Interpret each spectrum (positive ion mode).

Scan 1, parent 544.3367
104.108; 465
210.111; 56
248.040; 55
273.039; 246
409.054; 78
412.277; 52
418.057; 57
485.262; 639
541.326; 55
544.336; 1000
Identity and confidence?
Tentative composition C26H52NNaO7P+.

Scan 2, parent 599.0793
159.006; 729 C7H4NaO3+
173.021; 449 C8H6NaO3+
295.021; 116 C14H8NaO6+
309.036; 106 C15H10NaO6+
313.031; 323 C14H10NaO7+
326.039; 95
327.047; 803 C15H12NaO7+
449.047; 339 C21H14NaO10+
463.063; 1000 C22H16NaO10+
599.079; 975 C29H20NaO13+ precursor
Best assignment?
Tentative composition C29H20NaO13+. (p = 0.55).

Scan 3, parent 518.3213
104.108; 914 C5H14NO+
146.982; 175 C2H5NaO4P+
184.073; 71
313.273; 79 C19H37O3+
458.235; 65
459.247; 860 C21H41NaO7P+
460.251; 73
518.320; 1000 C24H50NNaO7P+ precursor
Best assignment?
Probably LPC 16:0, C24H50NO7P, as [M+Na]+. (p = 0.72).

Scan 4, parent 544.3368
104.108; 586 C5H14NO+
146.982; 141 C2H5NaO4P+
273.039; 132
393.481; 72
485.262; 1000 C23H43NaO7P+
491.148; 75
502.252; 78
513.397; 70
525.050; 75
544.336; 372 C26H52NNaO7P+ precursor
What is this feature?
Probably LPC 18:1, C26H52NO7P, as [M+Na]+. (p = 0.74).

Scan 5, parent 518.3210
104.108; 870 C5H14NO+
105.111; 53
146.982; 149 C2H5NaO4P+
184.073; 59
313.273; 115 C19H37O3+
458.235; 69
459.247; 744 C21H41NaO7P+
460.250; 66
518.320; 1000 C24H50NNaO7P+ precursor
What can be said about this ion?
Probably LPC 16:0, C24H50NO7P, as [M+Na]+. (p = 0.71).

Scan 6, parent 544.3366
104.108; 878 C5H14NO+
146.982; 81 C2H5NaO4P+
273.039; 79
342.961; 72
402.463; 71
485.263; 615 C23H43NaO7P+
486.266; 78
504.200; 70
506.001; 71
544.336; 1000 C26H52NNaO7P+ precursor
Identity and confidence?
Probably LPC 18:1, C26H52NO7P, as [M+Na]+. (p = 0.74).

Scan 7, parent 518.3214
104.108; 793 C5H14NO+
146.982; 91 C2H5NaO4P+
458.235; 92
459.247; 784 C21H41NaO7P+
460.251; 62
518.320; 1000 C24H50NNaO7P+ precursor
Which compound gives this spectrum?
Probably LPC 16:0, C24H50NO7P, as [M+Na]+. (p = 0.71).

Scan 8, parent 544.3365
104.108; 629 C5H14NO+
137.024; 45 C7H5O3+
146.982; 69 C2H5NaO4P+
162.059; 46
184.074; 53
273.039; 174
339.288; 63
485.263; 797 C23H43NaO7P+
518.527; 53
544.336; 1000 C26H52NNaO7P+ precursor
Annotation?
Likely formula C26H52NO7P ([M+Na]+, ion C26H52NNaO7P+). Likely class: Glycerophospholipids. (p = 0.92).

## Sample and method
Sample origin: Bathymodiolus puteoserpentis
Run details: method: AP-MALDI imaging, DHB matrix, positive mode
Dataset: MetaboLights MTBLS805 - GNPS Spatial metabolomics of in situ, host-microbe interactions (On-tissue MALDI imaging MS/MS assay)
Tags: GNPS Metabolomics MetaboLights
